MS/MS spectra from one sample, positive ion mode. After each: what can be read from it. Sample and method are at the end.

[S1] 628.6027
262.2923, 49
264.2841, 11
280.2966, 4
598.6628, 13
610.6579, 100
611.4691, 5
The ion is C42H78NO2+. This scan alone may not settle the call. Much of the strong signal is not assigned to this ion. Observed at 1420 s.

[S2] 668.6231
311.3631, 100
Best ion formula, uncertain: C41H82NO5+. This scan alone may not settle the call. Observed at 1421 s.

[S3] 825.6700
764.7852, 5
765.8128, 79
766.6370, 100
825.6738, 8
Best ion formula, uncertain: C46H93N2NaO6P+. The selected precursor is its M+2 isotope peak. Observed at 1428 s.

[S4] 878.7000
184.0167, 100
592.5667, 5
Best ion formula, uncertain: C52H97NO7P+. Observed at 1430 s.
Peak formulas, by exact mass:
  592.5667 = C38H74NO3+
  184.0167 = C7H7NO3P+

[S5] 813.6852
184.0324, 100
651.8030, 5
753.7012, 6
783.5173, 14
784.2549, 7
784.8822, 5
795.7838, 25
Likely formula C47H93N2O6P ([M+H]+, ion C47H94N2O6P+). Class: Sphingolipids. This scan alone may not settle the call. Observed at 1431 s.

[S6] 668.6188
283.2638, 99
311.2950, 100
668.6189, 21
Best ion formula, uncertain: C41H82NO5+. Observed at 1431 s.
Peak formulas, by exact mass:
  668.6189 = C41H82NO5+ precursor
  311.2950 = C20H39O2+
  283.2638 = C18H35O2+

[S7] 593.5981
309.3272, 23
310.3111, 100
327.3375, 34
Likely CCCCCCCCCCCCCCCCCC(=O)NCCNC(=O)CCCCCCCCCCCCCCCCC or a close isomer (C38H76N2O2, [M+H]+). Class: Fatty Acyls. Observed at 1437 s.
Structure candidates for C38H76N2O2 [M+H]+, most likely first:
  CCCCCCCCCCCCCCCCCC(=O)NCCNC(=O)CCCCCCCCCCCCCCCCC (75%)
  not listed (25%)
Peak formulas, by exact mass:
  327.3375 = C20H43N2O+
  310.3111 = C20H40NO+
  309.3272 = C20H41N2+

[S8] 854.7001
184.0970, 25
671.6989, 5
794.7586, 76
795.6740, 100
Best ion formula, uncertain: C50H97NO7P+. This scan alone may not settle the call. Much of the strong signal is not assigned to this ion. Observed at 1450 s.

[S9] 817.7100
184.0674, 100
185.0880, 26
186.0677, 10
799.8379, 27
Best ion formula, uncertain: C47H98N2O6P+. This scan alone may not settle the call. Observed at 1452 s.

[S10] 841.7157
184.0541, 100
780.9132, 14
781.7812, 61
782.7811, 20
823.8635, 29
Best ion formula, uncertain: C49H98N2O6P+. This scan alone may not settle the call. Much of the strong signal is not assigned to this ion. Observed at 1460 s.

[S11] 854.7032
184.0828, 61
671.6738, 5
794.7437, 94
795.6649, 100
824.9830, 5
Best ion formula, uncertain: C50H97NO7P+. This scan alone may not settle the call. Observed at 1461 s.

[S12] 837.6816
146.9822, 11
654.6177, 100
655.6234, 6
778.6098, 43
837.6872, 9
Probably SM 42:1;O2, C47H95N2O6P, as [M+Na]+. Observed at 1463 s.
Peak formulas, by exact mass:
  837.6872 = C47H95N2NaO6P+ precursor
  778.6098 = C44H86NNaO6P+
  146.9822 = C2H5NaO4P+

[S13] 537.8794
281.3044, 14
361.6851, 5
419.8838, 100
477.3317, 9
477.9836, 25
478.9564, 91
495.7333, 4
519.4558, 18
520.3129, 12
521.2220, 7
Reads as inorganic or metal-containing ion. Observed at 1465 s.

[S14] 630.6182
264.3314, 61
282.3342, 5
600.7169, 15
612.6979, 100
Best ion formula, uncertain: C42H80NO2+. This scan alone may not settle the call. Much of the strong signal is not assigned to this ion. Observed at 1466 s.

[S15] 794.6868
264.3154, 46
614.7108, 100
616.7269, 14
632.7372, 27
The ion is C48H92NO7+. This scan alone may not settle the call. Much of the strong signal is not assigned to this ion. Observed at 1467 s.

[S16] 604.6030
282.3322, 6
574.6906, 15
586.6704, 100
Best ion formula, uncertain: C40H78NO2+. This scan alone may not settle the call. Much of the strong signal is not assigned to this ion. Observed at 1469 s.

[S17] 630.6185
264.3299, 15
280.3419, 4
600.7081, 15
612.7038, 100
The ion is C42H80NO2+. This scan alone may not settle the call. Much of the strong signal is not assigned to this ion. Observed at 1475 s.

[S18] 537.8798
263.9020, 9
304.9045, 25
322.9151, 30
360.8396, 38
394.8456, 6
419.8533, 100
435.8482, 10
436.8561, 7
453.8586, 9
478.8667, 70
Reads as inorganic or metal-containing ion. Observed at 1476 s.

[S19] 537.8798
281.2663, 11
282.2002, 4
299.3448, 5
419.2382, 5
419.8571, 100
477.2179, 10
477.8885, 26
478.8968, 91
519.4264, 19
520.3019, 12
Reads as inorganic or metal-containing ion. Observed at 1477 s.

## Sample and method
Organism: Homo sapiens
MS platform: LTQ Velos ETD
Method: LC-MS/MS lipidomics positive mode
Clinical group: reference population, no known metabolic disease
Material: blood plasma
Dataset: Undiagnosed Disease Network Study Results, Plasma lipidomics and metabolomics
